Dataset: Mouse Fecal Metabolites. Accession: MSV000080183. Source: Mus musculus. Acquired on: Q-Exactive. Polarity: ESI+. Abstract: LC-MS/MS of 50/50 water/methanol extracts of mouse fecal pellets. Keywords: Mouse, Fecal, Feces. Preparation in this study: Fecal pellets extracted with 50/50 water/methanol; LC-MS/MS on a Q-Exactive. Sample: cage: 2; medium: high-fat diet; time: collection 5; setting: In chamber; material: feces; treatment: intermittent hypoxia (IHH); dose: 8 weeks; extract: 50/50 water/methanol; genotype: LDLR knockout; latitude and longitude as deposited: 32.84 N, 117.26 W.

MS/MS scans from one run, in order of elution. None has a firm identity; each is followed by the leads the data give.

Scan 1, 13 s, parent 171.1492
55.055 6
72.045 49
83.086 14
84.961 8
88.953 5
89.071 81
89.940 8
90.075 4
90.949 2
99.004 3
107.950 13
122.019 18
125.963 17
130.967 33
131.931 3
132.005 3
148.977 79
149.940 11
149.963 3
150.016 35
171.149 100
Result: Tentatively 3-Cyclohexyl-1,1-dimethylurea, CN(C)C(=O)NC1CCCCC1 or a related isomer (C9H18N2O, [M+H]+).

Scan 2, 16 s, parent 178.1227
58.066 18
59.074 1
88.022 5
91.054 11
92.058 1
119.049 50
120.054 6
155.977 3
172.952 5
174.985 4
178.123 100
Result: Ion formula C11H16NO+; adduct and structure open. A better scan would help confirm this.
Structure candidates for C11H16NO [M]+, most likely first: (2-formylphenyl)methyl-trimethylazanium, C[N+](C)(C)Cc1ccccc1C=O 25%; (3-formylphenyl)methyl-trimethylazanium, C[N+](C)(C)Cc1cccc(C=O)c1 20%; trimethyl(phenacyl)azanium, C[N+](C)(C)CC(=O)c1ccccc1 9%; other 46%
Peak assignments: 58.066: C3H8N+; 91.054: C7H7+ loss of C4H9NO; 119.049: C8H7O+ loss of C3H9N; 178.123: C11H16NO+ (precursor)

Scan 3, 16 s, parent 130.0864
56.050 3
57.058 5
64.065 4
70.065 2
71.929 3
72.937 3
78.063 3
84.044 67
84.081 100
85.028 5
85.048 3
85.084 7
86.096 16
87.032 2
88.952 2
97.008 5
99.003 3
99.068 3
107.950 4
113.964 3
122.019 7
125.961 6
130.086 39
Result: Tentatively Pipecolic acid, O=C(O)C1CCCCN1 (C6H11NO2, [M+H]+). Class: Carboxylic acids and derivatives.
Structure candidates for C6H11NO2 [M+H]+, most likely first: Pipecolic acid, O=C(O)C1CCCCN1 67%; other 33%
Peak assignments: 84.044: C4H6NO+ loss of C2H6O; 84.081: C5H10N+ loss of CH2O2; 85.028: C4H5O2+ loss of C2H7N; 86.096: C5H12N+ loss of CO2; 130.086: C6H12NO2+ (precursor)

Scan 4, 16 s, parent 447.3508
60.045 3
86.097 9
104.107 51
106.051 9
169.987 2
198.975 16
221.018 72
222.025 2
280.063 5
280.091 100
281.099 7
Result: By mass alone: 104.107 C5H14NO+, 86.097 C5H12N+.

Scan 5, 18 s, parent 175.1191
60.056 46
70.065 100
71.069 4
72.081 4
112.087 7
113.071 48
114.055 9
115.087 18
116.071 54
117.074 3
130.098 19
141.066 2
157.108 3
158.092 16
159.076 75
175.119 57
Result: [M+H]+ of C6H14N4O2, probably Arginine, NC(N)=NCCCC(N)C(=O)O.
Structure candidates for C6H14N4O2 [M+H]+, most likely first: Arginine, NC(N)=NCCCC(N)C(=O)O 88%; other 12%
Peak assignments: 70.065: C4H8N+; 112.087: C5H10N3+ loss of CH5NO2; 113.071: C5H9N2O+ loss of CH6N2O; 114.055: C5H8NO2+ loss of CH7N3; 115.087: C5H11N2O+ loss of CH4N2O; 116.071: C5H10NO2+ from *CCCC(N)C(=O)O; 130.098: C5H12N3O+ loss of CH3NO; 158.092: C6H12N3O2+ loss of NH3; 175.119: C6H15N4O2+ (precursor)

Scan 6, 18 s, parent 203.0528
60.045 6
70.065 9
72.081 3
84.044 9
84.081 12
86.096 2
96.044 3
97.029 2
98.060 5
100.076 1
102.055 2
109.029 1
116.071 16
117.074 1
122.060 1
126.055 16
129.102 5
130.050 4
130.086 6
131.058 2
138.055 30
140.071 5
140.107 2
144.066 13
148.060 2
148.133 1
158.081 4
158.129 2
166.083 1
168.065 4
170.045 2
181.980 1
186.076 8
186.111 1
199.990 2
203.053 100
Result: By mass alone: 130.050 C5H8NO3+, 84.044 C4H6NO+, 60.045 C2H6NO+.

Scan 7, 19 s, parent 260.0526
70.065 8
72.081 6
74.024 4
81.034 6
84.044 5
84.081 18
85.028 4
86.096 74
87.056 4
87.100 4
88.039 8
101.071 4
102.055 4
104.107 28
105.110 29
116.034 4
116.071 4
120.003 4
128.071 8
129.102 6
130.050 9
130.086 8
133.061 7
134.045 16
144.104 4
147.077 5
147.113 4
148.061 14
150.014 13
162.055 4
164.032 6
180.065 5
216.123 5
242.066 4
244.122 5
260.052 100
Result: Ion formula probably C8H15KNO6+. Another ion of the same compound would help confirm this.
Peak assignments: 70.065: C4H8N+; 72.081: C4H10N+; 74.024: C2H4NO2+; 81.034: C5H5O+; 84.044: C4H6NO+; 84.081: C5H10N+; 85.028: C4H5O2+; 86.096: C5H12N+; 88.039: C3H6NO2+; 102.055: C4H8NO2+; 104.107: C5H14NO+; 116.034: C4H6NO3+; 116.071: C5H10NO2+; 128.071: C6H10NO2+; 130.050: C5H8NO3+; 130.086: C6H12NO2+; 134.045: C4H8NO4+; 148.061: C5H10NO4+; 260.052: C8H15KNO6+ (precursor)

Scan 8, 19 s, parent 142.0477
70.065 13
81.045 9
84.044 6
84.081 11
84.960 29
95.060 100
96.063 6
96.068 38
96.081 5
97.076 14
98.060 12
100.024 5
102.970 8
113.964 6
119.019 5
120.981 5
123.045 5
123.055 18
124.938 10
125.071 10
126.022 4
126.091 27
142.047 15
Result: Ion formula C4H9NNaO3+; adduct and structure open. Another ion of the same compound would help confirm this.

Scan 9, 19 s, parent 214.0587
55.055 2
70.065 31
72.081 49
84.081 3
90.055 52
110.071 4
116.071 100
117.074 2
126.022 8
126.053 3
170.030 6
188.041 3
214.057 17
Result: [M+K]+ of C6H13N3O3, probably Citrulline, NC(=O)NCCCC(N)C(=O)O.
Structure candidates for C6H13N3O3 [M+K]+, most likely first: Citrulline, NC(=O)NCCCC(N)C(=O)O 84%; other 16%
Peak assignments: 70.065: C4H8N+; 72.081: C4H10N+; 90.055: C3H8NO2+; 116.071: C5H10NO2+ from *CCCC(N)C(=O)O; 214.057: C6H13KN3O3+ (precursor)

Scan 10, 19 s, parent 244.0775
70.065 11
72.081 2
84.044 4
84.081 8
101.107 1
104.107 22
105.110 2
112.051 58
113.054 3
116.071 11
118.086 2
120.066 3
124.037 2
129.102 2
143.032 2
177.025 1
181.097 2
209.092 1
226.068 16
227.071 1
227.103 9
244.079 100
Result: Likely formula C8H15NO6 ([M+Na]+, ion C8H15NNaO6+). A better scan would help confirm this.
Structure candidates for C8H15NO6 [M+Na]+, most likely first: N-Acetyl-D-Mannosamine, CC(=O)NC(C=O)C(O)C(O)C(O)CO 21%; N-acetylglucosamine, CC(=O)NC1C(O)OC(CO)C(O)C1O 18%; other 61%
Peak assignments: 70.065: C4H8N+; 72.081: C4H10N+; 84.044: C4H6NO+; 84.081: C5H10N+; 104.107: C5H14NO+; 116.071: C5H10NO2+; 120.066: C4H10NO3+; 226.068: C8H13NNaO5+ loss of H2O; 244.079: C8H15NNaO6+ (precursor)

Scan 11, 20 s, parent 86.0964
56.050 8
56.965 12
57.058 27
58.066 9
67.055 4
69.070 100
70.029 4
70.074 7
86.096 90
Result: Likely formula C5H11N ([M+H]+, ion C5H12N+).
Peak assignments: 56.050: C3H6N+ loss of C2H6; 58.066: C3H8N+ loss of C2H4; 69.070: C5H9+ loss of NH3; 86.096: C5H12N+ (precursor)

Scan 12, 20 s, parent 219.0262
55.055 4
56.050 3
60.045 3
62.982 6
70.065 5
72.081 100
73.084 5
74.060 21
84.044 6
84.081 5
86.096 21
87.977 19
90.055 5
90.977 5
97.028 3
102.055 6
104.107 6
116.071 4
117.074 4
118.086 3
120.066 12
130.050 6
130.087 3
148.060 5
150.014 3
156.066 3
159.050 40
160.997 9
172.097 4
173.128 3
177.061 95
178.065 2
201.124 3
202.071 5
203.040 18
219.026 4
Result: By mass alone: 130.050 C5H8NO3+, 102.055 C4H8NO2+, 90.055 C3H8NO2+, 84.044 C4H6NO+, 74.060 C3H8NO+.

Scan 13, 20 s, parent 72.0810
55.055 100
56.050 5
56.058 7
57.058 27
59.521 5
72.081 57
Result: Ion formula C4H10N+; adduct and structure open. May be an in-source fragment.
Peak assignments: 55.055: C4H7+ loss of NH3; 56.050: C3H6N+ loss of CH4; 72.081: C4H10N+ (precursor)

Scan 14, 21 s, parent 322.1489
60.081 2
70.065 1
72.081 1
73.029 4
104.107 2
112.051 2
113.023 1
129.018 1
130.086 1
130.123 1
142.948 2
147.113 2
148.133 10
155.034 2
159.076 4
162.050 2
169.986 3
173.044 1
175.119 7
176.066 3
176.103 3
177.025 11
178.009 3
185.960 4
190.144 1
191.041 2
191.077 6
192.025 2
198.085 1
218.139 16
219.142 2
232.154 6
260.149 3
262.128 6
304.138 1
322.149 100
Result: Ion formula probably C13H24NO8+.
Peak assignments: 60.081: C3H10N+; 70.065: C4H8N+; 72.081: C4H10N+; 73.029: C3H5O2+; 104.107: C5H14NO+; 113.023: C5H5O3+; 129.018: C5H5O4+; 130.086: C6H12NO2+; 130.123: C7H16NO+; 148.133: C7H18NO2+; 155.034: C7H7O4+; 173.044: C7H9O5+; 190.144: C9H20NO3+; 218.139: C10H20NO4+; 232.154: C11H22NO4+ loss of C2H2O4; 260.149: C12H22NO5+ loss of CH2O3; 262.128: C11H20NO6+ loss of C2H4O2; 304.138: C13H22NO7+ loss of H2O; 322.149: C13H24NO8+ (precursor)

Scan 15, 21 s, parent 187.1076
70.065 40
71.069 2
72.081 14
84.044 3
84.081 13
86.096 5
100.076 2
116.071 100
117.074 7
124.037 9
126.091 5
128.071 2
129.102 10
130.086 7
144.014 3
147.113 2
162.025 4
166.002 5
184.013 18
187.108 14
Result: [M+H]+ of C8H14N2O3; probably Alanyl-proline, CC(N)C(=O)N1CCCC1C(=O)O or a near isomer. Class: Carboxylic acids and derivatives.
Structure candidates for C8H14N2O3 [M+H]+, most likely first: Alanyl-proline, CC(N)C(=O)N1CCCC1C(=O)O 73%; other 27%
Peak assignments: 70.065: C4H8N+; 72.081: C4H10N+; 84.081: C5H10N+; 86.096: C5H12N+; 116.071: C5H10NO2+ loss of C3H5NO; 126.091: C7H12NO+ loss of CH3NO2; 129.102: C6H13N2O+ loss of C2H2O2; 130.086: C6H12NO2+ loss of C2H3NO; 187.108: C8H15N2O3+ (precursor)

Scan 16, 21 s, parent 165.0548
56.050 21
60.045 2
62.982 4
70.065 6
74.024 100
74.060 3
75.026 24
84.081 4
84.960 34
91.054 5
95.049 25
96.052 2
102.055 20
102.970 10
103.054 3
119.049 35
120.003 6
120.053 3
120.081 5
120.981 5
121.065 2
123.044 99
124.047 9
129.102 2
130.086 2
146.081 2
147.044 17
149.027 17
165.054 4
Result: Ion formula C9H9O3+; adduct and structure open. Some main peaks are unassigned, so the spectrum may be mixed.
